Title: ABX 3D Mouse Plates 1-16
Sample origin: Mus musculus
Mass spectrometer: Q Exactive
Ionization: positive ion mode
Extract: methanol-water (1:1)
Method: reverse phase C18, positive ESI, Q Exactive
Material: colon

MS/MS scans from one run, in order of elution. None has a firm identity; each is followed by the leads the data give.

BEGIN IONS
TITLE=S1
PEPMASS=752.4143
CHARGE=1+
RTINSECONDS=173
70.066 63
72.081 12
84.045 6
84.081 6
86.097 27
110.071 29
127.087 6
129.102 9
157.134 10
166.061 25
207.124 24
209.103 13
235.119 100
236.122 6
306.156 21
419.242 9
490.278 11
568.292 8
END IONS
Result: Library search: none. No confident formula. Low-mass fragments fit 157.134 C8H17N2O+, 129.102 C6H13N2O+, 127.087 C6H11N2O+, 110.071 C5H8N3+, 86.097 C5H12N+, 84.081 C5H10N+, 84.045 C4H6NO+, 72.081 C4H10N+, 70.066 C4H8N+.

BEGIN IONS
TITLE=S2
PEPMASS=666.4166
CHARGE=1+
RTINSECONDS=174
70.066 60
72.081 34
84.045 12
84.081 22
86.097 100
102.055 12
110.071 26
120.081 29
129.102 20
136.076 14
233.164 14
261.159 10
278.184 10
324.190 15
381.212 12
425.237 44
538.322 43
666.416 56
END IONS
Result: Ion C30H57N7NaO8+, likely [M+Na]+ of C30H57N7O8; structure open. Another ion of the same compound would help confirm this. (p = 0.90).
Fragment ions: 70.066 C4H8N+; 72.081 C4H10N+; 84.045 C4H6NO+; 84.081 C5H10N+; 86.097 C5H12N+; 102.055 C4H8NO2+; 110.071 C5H8N3+; 120.081 C8H10N+; 129.102 C6H13N2O+; 136.076 C8H10NO+; 233.164 C14H21N2O+; 261.159 C15H21N2O2+; 381.212 C16H30N4NaO5+; 666.416 precursor

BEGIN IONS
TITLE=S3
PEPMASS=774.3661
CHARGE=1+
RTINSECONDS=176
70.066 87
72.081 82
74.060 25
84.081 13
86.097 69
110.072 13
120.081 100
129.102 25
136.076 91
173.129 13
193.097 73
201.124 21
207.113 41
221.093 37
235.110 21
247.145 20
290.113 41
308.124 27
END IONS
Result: Best ion formula, uncertain: C36H52N7O12+. (p = 0.55).
Fragment ions: 70.066 C4H8N+; 72.081 C4H10N+; 74.060 C3H8NO+; 84.081 C5H10N+; 86.097 C5H12N+; 110.072 C5H8N3+; 120.081 C8H10N+; 129.102 C6H13N2O+; 136.076 C8H10NO+; 173.129 C8H17N2O2+; 193.097 C10H13N2O2+; 201.124 C9H17N2O3+; 207.113 C11H15N2O2+; 221.093 C11H13N2O3+; 247.145 C14H19N2O2+; 290.113 C14H16N3O4+; 308.124 C14H18N3O5+

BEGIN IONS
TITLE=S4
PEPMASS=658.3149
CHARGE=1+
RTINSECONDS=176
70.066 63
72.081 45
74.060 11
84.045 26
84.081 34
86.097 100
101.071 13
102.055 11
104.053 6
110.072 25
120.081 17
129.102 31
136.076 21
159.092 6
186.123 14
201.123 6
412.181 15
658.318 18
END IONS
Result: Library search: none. Candidate ion formulas, none certain: C25H48N5O15+ (97% of fragment height). Low-mass fragments fit 159.092 C10H11N2+, 136.076 C8H10NO+, 129.102 C6H13N2O+, 120.081 C8H10N+, 110.072 C5H8N3+, 102.055 C4H8NO2+, 101.071 C4H9N2O+, 86.097 C5H12N+, 84.081 C5H10N+, 84.045 C4H6NO+, 74.060 C3H8NO+, 72.081 C4H10N+, 70.066 C4H8N+.

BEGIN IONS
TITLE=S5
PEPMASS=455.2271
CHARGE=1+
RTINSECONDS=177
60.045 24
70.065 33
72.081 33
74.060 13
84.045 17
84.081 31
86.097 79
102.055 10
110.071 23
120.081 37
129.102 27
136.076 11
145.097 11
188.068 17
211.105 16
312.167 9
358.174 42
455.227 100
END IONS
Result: Ion C22H32N4NaO5+, likely [M+Na]+ of C22H32N4O5; structure open. (p = 0.87).
Fragment ions: 60.045 C2H6NO+; 70.065 C4H8N+; 72.081 C4H10N+; 74.060 C3H8NO+; 84.045 C4H6NO+; 84.081 C5H10N+; 86.097 C5H12N+; 102.055 C4H8NO2+; 110.071 C5H8N3+; 120.081 C8H10N+; 129.102 C6H13N2O+; 136.076 C8H10NO+; 145.097 C6H13N2O2+; 188.068 C9H11NNaO2+; 211.105 C8H16N2NaO3+; 312.167 C16H23N3NaO2+; 358.174 C17H25N3NaO4+ loss of C5H7NO; 455.227 precursor

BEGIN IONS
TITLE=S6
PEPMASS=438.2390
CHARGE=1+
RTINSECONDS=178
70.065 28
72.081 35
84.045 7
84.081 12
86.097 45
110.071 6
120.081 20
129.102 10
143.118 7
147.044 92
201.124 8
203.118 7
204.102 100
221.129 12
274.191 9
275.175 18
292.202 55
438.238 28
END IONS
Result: [M+H]+ of C25H31N3O4; best candidate, uncertain: Dicoumaroyl Spermidine, O=C(C=Cc1ccc(O)cc1)NCCCCNCCCNC(=O)C=Cc1ccc(O)cc1. (p = 0.50).
Ranked candidates for C25H31N3O4 [M+H]+: Dicoumaroyl Spermidine, O=C(C=Cc1ccc(O)cc1)NCCCCNCCCNC(=O)C=Cc1ccc(O)cc1: 0.50; O=C1CC(c2ccc(O)cc2)NCCCN(C(=O)C=Cc2ccc(O)cc2)CCCCN1: 0.09; O=C1CC(c2ccc(O)cc2)NCCCCN(C(=O)C=Cc2ccc(O)cc2)CCCN1 (in silico): 0.03; other: 0.38
Fragment ions: 70.065 C4H8N+; 72.081 C4H10N+; 84.045 C4H6NO+; 84.081 C5H10N+; 86.097 C5H12N+; 110.071 C5H8N3+; 120.081 C8H10N+; 129.102 C6H13N2O+; 143.118 C7H15N2O+; 147.044 C9H7O2+; 201.124 C9H17N2O3+; 203.118 C12H15N2O+; 204.102 C12H14NO2+; 221.129 C12H17N2O2+; 274.191 C16H24N3O+; 275.175 C16H23N2O2+; 292.202 C16H26N3O2+; 438.238 precursor

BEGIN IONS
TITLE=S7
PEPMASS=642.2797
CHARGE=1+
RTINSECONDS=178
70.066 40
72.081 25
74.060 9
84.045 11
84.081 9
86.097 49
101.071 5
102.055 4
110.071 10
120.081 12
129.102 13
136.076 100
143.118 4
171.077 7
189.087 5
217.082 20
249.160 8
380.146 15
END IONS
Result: Ion C28H44N5O10S+, likely [M+H]+ of C28H43N5O10S; structure open. (p = 0.88).
Fragment ions: 70.066 C4H8N+; 72.081 C4H10N+; 74.060 C3H8NO+; 84.045 C4H6NO+; 84.081 C5H10N+; 86.097 C5H12N+; 101.071 C4H9N2O+; 102.055 C4H8NO2+; 110.071 C5H8N3+; 120.081 C8H10N+; 129.102 C6H13N2O+; 136.076 C8H10NO+; 143.118 C7H15N2O+; 171.077 C7H11N2O3+; 189.087 C7H13N2O4+; 217.082 C8H13N2O5+; 249.160 C14H21N2O2+

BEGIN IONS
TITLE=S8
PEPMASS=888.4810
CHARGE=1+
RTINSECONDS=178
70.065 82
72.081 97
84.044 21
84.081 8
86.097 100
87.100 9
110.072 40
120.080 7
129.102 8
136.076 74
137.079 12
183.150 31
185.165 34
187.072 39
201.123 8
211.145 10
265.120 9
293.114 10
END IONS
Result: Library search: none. No confident formula. Low-mass fragments fit 136.076 C8H10NO+, 129.102 C6H13N2O+, 120.080 C8H10N+, 86.097 C5H12N+, 84.081 C5H10N+, 84.044 C4H6NO+, 72.081 C4H10N+, 70.065 C4H8N+.

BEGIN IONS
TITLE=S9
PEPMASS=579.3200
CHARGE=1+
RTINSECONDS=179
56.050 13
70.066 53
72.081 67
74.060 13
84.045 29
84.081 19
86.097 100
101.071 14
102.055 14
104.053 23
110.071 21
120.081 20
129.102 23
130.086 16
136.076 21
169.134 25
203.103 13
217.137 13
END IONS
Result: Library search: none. No confident formula. Low-mass fragments fit 169.134 C9H17N2O+, 136.076 C8H10NO+, 129.102 C6H13N2O+, 120.081 C8H10N+, 110.071 C5H8N3+, 102.055 C4H8NO2+, 101.071 C4H9N2O+, 86.097 C5H12N+, 84.081 C5H10N+, 84.045 C4H6NO+, 74.060 C3H8NO+, 72.081 C4H10N+, 70.066 C4H8N+, 56.050 C3H6N+.

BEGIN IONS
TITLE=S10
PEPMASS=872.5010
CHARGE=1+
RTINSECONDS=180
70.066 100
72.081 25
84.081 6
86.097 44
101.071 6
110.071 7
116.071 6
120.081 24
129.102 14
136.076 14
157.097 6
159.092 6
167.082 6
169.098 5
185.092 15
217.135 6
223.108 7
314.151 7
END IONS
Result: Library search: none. No confident formula. Low-mass fragments fit 159.092 C10H11N2+, 136.076 C8H10NO+, 129.102 C6H13N2O+, 120.081 C8H10N+, 116.071 C5H10NO2+, 110.071 C5H8N3+, 101.071 C4H9N2O+, 86.097 C5H12N+, 84.081 C5H10N+, 72.081 C4H10N+, 70.066 C4H8N+.

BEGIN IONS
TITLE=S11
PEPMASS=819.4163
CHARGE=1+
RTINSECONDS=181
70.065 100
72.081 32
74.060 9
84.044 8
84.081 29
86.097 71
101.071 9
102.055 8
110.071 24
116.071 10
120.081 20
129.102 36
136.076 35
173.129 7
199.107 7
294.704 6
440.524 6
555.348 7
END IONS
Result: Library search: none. No confident formula. Low-mass fragments fit 173.129 C8H17N2O2+, 136.076 C8H10NO+, 129.102 C6H13N2O+, 120.081 C8H10N+, 116.071 C5H10NO2+, 110.071 C5H8N3+, 102.055 C4H8NO2+, 101.071 C4H9N2O+, 86.097 C5H12N+, 84.081 C5H10N+, 84.044 C4H6NO+, 74.060 C3H8NO+, 72.081 C4H10N+, 70.065 C4H8N+.

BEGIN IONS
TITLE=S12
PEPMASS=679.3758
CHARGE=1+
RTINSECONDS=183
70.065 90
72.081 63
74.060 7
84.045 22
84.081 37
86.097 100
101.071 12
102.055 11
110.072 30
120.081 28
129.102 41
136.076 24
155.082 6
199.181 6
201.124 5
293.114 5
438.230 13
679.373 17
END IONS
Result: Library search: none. Candidate ion formulas, none certain: C30H55N4O13+ (94% of fragment height). Low-mass fragments fit 155.082 C7H11N2O2+, 136.076 C8H10NO+, 129.102 C6H13N2O+, 120.081 C8H10N+, 110.072 C5H8N3+, 102.055 C4H8NO2+, 101.071 C4H9N2O+, 86.097 C5H12N+, 84.081 C5H10N+, 84.045 C4H6NO+, 74.060 C3H8NO+, 72.081 C4H10N+, 70.065 C4H8N+.

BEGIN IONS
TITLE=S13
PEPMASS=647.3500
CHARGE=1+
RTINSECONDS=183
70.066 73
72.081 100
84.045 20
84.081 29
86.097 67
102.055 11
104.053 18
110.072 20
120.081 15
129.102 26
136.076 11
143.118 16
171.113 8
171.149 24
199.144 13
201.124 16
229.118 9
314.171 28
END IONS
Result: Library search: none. Candidate ion formulas, none certain: C29H51N4O12+ (95% of fragment height). Low-mass fragments fit 171.149 C9H19N2O+, 171.113 C8H15N2O2+, 143.118 C7H15N2O+, 136.076 C8H10NO+, 129.102 C6H13N2O+, 120.081 C8H10N+, 110.072 C5H8N3+, 102.055 C4H8NO2+, 86.097 C5H12N+, 84.081 C5H10N+, 84.045 C4H6NO+, 72.081 C4H10N+, 70.066 C4H8N+.

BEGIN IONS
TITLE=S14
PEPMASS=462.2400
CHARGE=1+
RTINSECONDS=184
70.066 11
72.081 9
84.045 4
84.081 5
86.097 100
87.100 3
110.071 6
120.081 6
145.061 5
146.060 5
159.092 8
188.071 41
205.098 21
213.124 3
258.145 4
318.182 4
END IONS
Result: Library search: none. No confident formula. Low-mass fragments fit 159.092 C10H11N2+, 120.081 C8H10N+, 110.071 C5H8N3+, 86.097 C5H12N+, 72.081 C4H10N+, 70.066 C4H8N+.

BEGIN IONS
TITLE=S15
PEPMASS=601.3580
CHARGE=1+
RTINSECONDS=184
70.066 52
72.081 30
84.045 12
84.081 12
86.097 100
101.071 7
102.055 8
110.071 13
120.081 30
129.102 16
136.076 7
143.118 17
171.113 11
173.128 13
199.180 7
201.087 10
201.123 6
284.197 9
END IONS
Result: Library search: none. No confident formula. Low-mass fragments fit 171.113 C8H15N2O2+, 143.118 C7H15N2O+, 136.076 C8H10NO+, 129.102 C6H13N2O+, 120.081 C8H10N+, 110.071 C5H8N3+, 102.055 C4H8NO2+, 101.071 C4H9N2O+, 86.097 C5H12N+, 84.081 C5H10N+, 84.045 C4H6NO+, 72.081 C4H10N+, 70.066 C4H8N+.
